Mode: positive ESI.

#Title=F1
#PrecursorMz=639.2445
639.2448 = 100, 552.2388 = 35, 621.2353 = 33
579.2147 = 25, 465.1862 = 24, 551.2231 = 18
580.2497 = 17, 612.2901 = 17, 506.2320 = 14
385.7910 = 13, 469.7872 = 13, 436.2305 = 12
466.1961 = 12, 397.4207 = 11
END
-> Ion formula C35H35N4O8+; adduct and structure open. A better scan would help confirm this. Retention 512 s.

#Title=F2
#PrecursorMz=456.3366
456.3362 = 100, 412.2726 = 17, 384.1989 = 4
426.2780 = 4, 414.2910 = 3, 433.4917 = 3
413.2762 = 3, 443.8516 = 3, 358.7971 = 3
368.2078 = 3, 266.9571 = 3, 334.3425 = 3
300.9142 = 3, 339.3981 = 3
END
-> Best ion formula, uncertain: C31H42N3+. Retention 514 s.

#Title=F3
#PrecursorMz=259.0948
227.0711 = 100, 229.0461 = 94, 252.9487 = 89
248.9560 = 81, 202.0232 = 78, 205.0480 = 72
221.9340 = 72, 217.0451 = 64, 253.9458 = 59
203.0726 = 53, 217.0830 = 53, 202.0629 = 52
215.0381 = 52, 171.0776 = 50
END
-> Neutral losses: C2H2O to 217.0830. Retention 517 s.

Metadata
Source: Citrus sinensis
Mass spectrometer: maXis 4G
Preparation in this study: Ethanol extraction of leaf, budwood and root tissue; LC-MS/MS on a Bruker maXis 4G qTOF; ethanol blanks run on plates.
Material: Budwood
Genotype: rootstock Sour Orange
Health: Survivor
Disease rating: 2.5
Setting: orchard grove
Extract: ethanol
Strain: Parson Brown scion
Dataset: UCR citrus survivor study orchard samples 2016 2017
